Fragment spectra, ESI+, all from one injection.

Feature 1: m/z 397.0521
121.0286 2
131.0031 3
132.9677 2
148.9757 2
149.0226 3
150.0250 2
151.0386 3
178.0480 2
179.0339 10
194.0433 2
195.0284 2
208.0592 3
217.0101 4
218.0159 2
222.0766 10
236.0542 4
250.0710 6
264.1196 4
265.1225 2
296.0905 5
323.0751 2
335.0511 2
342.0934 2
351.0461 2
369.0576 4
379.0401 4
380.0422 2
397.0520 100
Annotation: Neutral losses: CO to 369.0576, CH2O2 to 351.0461. It comes off at 201 s.

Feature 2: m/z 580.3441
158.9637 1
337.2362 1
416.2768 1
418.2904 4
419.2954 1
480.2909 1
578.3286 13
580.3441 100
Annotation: Tentative composition C29H51NNaO9+. It comes off at 396 s.

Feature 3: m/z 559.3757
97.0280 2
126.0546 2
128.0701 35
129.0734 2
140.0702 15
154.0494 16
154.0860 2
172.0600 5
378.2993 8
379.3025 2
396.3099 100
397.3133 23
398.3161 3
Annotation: Formula candidates: C29H55N2O6S+ 0.75. Assuming C29H55N2O6S+: fragment formulas: 396.3099 C23H42NO4+, 378.2993 C23H40NO3+, 172.0600 C7H10NO4+, 154.0494 C7H8NO3+, 140.0702 C7H10NO2+, 128.0701 C6H10NO2+. It comes off at 410 s.

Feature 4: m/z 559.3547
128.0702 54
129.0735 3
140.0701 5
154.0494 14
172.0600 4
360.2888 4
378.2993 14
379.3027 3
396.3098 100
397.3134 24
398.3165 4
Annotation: Small ions: 154.0494 C7H8NO3+, 128.0702 C6H10NO2+. Formula candidates: C32H51N2O4S+ 0.19. It comes off at 411 s.

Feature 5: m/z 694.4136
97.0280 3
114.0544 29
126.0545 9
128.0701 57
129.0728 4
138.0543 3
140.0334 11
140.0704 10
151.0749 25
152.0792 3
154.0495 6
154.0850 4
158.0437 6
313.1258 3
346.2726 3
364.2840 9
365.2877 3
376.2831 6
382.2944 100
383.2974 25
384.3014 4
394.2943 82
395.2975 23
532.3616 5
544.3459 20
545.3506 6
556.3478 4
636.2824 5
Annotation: C37H60NO11+; most likely C37H59NO11 as [M+H]+. No structure assigned. (p = 0.84). It comes off at 437 s.
Peaks:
544.3459 C28H50NO9+
532.3616 C31H50NO6+
394.2943 C23H40NO4+
382.2944 C22H40NO4+
376.2831 C23H38NO3+
364.2840 C22H38NO3+
158.0437 C6H8NO4+
154.0495 C7H8NO3+
151.0749 C9H11O2+
140.0704 C7H10NO2+
140.0334 C6H6NO3+
128.0701 C6H10NO2+
126.0545 C6H8NO2+
114.0544 C5H8NO2+

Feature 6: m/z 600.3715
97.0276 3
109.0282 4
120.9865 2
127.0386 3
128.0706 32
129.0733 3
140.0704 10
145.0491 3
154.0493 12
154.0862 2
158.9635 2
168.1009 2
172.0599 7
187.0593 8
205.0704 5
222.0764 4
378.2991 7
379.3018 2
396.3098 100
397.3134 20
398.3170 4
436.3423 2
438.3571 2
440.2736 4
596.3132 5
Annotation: Tentatively Epicoccamide B, CC(=O)OC1C(O)C(CO)OC(OCCCCCCCCCCCCCCC(C)C(O)=C2C(=O)C(C)N(C)C2=O)C1O or a related isomer (C31H53NO10, [M+H]+). Likely class: Fatty Acyls. (p = 0.51). It comes off at 445 s.
Peaks:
396.3098 C23H42NO4+
378.2991 C23H40NO3+
205.0704 C8H13O6+
187.0593 C8H11O5+
172.0599 C7H10NO4+
154.0493 C7H8NO3+
140.0704 C7H10NO2+
128.0706 C6H10NO2+
109.0282 C6H5O2+
Candidates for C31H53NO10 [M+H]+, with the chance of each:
0.14 epicoccamide C, CC(=O)OCC1OC(OCCCCCCCCCCCCCCC(C)C(O)=C2C(=O)C(C)N(C)C2=O)C(O)C(O)C1O
0.09 Epicoccamide B, CC(=O)OC1C(O)C(CO)OC(OCCCCCCCCCCCCCCC(C)C(O)=C2C(=O)C(C)N(C)C2=O)C1O
0.77 not listed

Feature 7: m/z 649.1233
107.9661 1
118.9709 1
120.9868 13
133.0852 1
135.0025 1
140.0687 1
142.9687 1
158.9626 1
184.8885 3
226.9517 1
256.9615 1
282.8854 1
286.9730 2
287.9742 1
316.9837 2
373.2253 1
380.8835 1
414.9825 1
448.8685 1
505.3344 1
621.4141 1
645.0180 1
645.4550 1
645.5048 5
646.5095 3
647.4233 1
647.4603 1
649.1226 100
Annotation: Reads as inorganic or metal-containing ion. (p = 0.65). It comes off at 585 s.

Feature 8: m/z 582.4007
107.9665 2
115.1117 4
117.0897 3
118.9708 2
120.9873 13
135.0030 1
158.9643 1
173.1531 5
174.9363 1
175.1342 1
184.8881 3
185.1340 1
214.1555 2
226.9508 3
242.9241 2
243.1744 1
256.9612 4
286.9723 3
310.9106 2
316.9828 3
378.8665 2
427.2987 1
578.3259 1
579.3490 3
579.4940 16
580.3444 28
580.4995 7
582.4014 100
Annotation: Small ions: 173.1531 C10H21O2+, 115.1117 C7H15O+. It comes off at 624 s.

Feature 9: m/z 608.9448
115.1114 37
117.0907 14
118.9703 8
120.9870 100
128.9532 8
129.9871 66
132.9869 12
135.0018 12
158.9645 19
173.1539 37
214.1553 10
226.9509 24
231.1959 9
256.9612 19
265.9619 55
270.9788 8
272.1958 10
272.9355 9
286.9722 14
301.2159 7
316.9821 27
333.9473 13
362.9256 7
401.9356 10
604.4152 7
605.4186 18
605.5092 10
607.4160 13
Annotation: Small ions: 117.0907 C6H13O2+, 115.1114 C7H15O+. It comes off at 640 s.

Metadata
Source given for the study: culture-fungus
MS platform: maXis
Study design: A deep-sea marine fungus from Antarctic trench sediment was grown on rice medium and extracted with methanol. The extract was separated by vacuum liquid chromatography into fractions, which were analysed by LC-MS.
Sample: method: maXis QTOF LC-MS; medium: rice; material: fungal culture extract on rice medium
Project: Deep Sea Marine Fungus VLC Fractions
MassIVE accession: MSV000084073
